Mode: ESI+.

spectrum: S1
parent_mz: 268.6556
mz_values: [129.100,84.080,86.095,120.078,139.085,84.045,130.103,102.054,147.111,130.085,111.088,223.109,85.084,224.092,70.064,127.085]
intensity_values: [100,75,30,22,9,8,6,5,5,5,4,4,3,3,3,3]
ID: Not annotated. Elutes at 2.4 min.

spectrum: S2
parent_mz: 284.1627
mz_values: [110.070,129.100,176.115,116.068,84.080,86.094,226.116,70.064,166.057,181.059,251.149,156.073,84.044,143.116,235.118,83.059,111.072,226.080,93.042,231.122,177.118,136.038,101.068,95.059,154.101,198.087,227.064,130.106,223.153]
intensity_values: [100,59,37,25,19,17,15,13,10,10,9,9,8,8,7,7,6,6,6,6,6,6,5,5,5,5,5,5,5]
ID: By mass alone: 84.080 C5H10N+, 70.064 C4H8N+. Elutes at 2.3 min.

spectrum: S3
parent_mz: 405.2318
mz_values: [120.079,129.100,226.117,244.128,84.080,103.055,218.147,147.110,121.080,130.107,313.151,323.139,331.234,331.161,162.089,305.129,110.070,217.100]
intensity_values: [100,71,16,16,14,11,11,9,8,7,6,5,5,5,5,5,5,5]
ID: By mass alone: 103.055 C8H7+, 84.080 C5H10N+. Elutes at 1.9 min.

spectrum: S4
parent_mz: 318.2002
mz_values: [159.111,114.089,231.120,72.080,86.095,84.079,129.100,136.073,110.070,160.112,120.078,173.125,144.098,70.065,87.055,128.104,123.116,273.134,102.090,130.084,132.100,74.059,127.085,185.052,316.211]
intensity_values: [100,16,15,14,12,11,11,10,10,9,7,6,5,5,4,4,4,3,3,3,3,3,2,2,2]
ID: Ion C14H28N3O5+, likely [M+H]+ of C14H27N3O5; structure open. Much of the strong signal is not assigned to this ion. Elutes at 2.5 min.

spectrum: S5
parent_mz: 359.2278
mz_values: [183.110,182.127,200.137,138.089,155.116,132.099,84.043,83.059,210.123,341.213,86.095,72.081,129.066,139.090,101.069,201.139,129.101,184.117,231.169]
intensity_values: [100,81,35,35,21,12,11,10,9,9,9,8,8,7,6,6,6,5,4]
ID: By mass alone: 86.095 C5H12N+, 72.081 C4H10N+. Elutes at 2.3 min.

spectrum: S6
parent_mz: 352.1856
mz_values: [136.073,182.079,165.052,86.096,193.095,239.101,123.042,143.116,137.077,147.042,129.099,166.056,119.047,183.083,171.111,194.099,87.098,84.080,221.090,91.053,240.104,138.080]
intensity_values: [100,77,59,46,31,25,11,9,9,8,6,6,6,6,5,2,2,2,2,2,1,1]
annotation: [null,null,"C7H7N3O2+•","C5H12N+",null,"C11H15N2O4+","C5H5N3O+•",null,null,null,null,null,null,null,null,null,null,null,null,null,null,null]
ID: Tentatively Leu-Gly-Tyr, CC(C)CC(N)C(=O)NCC(=O)NC(Cc1ccc(O)cc1)C(=O)O or a related isomer (C17H25N3O5, [M+H]+). (p = 0.51). Elutes at 2.5 min.
Chance of each structure for C17H25N3O5 [M+H]+: Leu-Gly-Tyr, CC(C)CC(N)C(=O)NCC(=O)NC(Cc1ccc(O)cc1)C(=O)O: 0.51 | Ile-Gly-Tyr, CCC(C)C(N)C(=O)NCC(=O)NC(Cc1ccc(O)cc1)C(=O)O: 0.07 | Gly-Leu-Tyr, CC(C)CC(NC(=O)CN)C(=O)NC(Cc1ccc(O)cc1)C(=O)O: 0.04 | none of these: 0.38

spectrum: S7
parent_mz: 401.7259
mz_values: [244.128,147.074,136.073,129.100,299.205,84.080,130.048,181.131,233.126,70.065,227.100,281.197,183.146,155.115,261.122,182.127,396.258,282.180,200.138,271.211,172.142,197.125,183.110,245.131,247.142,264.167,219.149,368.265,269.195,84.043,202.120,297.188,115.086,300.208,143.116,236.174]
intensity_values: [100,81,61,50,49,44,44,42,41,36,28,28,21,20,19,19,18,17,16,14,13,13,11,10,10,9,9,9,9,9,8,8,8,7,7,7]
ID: By mass alone: 115.086 C5H11N2O+, 84.080 C5H10N+, 70.065 C4H8N+. Elutes at 2.5 min.

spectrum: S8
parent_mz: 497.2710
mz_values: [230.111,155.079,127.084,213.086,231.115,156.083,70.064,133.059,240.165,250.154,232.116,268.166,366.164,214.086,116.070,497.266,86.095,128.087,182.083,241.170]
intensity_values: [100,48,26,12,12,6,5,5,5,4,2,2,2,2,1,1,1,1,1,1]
annotation: [null,"C5H9N5O+•",null,"C9H13N2O4+",null,null,"C4H8N+",null,"C7H22N5O4+",null,null,null,null,null,null,"C22H37N6O7+ (precursor)",null,null,null,null]
ID: Tentatively CCC(C)C(NC(=O)C1CCCN1C(=O)CN)C(=O)N1CCCC1C(=O)NC(CC(N)=O)C(=O)O or a related isomer (C22H36N6O7, [M+H]+). (p = 0.52). Elutes at 2.4 min.
Chance of each structure for C22H36N6O7 [M+H]+: CCC(C)C(NC(=O)C1CCCN1C(=O)CN)C(=O)N1CCCC1C(=O)NC(CC(N)=O)C(=O)O: 0.30 | CC(C)CC(NC(=O)C1CCCN1C(=O)CN)C(=O)N1CCCC1C(=O)NC(CC(N)=O)C(=O)O (in silico): 0.10 | none of these: 0.60

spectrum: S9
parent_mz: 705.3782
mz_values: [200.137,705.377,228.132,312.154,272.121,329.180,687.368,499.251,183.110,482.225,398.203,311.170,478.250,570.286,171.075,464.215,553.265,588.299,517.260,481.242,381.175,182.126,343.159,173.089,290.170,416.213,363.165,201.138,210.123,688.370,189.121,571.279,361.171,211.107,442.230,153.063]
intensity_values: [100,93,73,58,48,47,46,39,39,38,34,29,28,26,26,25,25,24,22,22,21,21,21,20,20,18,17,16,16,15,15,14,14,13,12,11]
annotation: [null,"C29H53N8O12+ (precursor)",null,null,null,null,"C29H51N8O11+",null,null,null,null,null,"C19H36N5O9+",null,null,null,null,null,null,null,null,"C7H14N6+•",null,null,null,null,null,null,"C10H16N3O2+",null,null,null,null,"C10H15N2O3+",null,null]
ID: Ion C29H53N8O12+, likely [M+H]+ of C29H52N8O12; structure open. (p = 0.88). Elutes at 2.3 min.

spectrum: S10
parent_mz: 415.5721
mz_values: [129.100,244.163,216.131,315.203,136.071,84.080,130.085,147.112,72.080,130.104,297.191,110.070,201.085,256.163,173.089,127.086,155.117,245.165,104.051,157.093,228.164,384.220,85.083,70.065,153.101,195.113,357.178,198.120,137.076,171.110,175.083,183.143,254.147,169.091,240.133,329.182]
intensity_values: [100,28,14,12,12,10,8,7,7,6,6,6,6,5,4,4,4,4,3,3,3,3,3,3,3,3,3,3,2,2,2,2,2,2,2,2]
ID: By mass alone: 147.112 C6H15N2O2+, 84.080 C5H10N+, 72.080 C4H10N+. Elutes at 2.3 min.

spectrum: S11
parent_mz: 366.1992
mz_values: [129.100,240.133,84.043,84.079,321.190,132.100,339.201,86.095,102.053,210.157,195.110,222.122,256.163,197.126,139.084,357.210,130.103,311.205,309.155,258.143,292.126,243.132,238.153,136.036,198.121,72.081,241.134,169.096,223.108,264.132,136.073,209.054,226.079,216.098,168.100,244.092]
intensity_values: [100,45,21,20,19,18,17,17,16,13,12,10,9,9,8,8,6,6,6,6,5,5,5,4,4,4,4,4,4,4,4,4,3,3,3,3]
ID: By mass alone: 86.095 C5H12N+, 84.079 C5H10N+. Elutes at 2.3 min.

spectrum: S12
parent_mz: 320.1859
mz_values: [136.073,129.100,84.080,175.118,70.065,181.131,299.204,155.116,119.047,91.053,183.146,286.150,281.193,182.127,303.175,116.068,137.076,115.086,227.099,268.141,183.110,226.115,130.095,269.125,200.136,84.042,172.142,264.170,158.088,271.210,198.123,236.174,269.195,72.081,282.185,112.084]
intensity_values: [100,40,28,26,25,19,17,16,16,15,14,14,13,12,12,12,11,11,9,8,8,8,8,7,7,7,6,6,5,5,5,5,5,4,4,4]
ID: By mass alone: 115.086 C5H11N2O+, 84.080 C5H10N+, 70.065 C4H8N+. Elutes at 1.9 min.

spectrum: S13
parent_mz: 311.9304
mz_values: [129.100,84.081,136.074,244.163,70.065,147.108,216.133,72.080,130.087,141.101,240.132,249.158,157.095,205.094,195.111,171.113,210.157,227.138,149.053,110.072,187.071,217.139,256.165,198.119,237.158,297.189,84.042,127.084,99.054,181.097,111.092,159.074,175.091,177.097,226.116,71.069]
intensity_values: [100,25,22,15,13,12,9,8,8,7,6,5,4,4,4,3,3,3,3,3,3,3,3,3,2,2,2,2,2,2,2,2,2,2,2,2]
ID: By mass alone: 84.081 C5H10N+, 72.080 C4H10N+, 70.065 C4H8N+. Elutes at 2.3 min.

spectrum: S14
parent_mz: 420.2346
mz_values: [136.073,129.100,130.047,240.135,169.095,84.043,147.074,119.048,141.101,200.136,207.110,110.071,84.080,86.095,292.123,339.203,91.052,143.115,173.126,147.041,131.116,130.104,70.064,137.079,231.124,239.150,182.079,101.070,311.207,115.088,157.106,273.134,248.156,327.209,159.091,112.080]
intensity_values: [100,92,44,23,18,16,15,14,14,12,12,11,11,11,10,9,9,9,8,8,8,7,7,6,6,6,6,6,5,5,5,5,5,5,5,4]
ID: By mass alone: 101.070 C4H9N2O+, 84.080 C5H10N+. Elutes at 2.4 min.

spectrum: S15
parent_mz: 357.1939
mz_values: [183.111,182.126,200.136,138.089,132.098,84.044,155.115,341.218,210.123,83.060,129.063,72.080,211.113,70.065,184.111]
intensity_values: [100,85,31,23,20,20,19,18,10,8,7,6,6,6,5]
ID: By mass alone: 84.044 C4H6NO+, 83.060 C4H7N2+, 72.080 C4H10N+, 70.065 C4H8N+. Elutes at 2.3 min.

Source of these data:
Source: Mus musculus
Instrument: impact
Preparation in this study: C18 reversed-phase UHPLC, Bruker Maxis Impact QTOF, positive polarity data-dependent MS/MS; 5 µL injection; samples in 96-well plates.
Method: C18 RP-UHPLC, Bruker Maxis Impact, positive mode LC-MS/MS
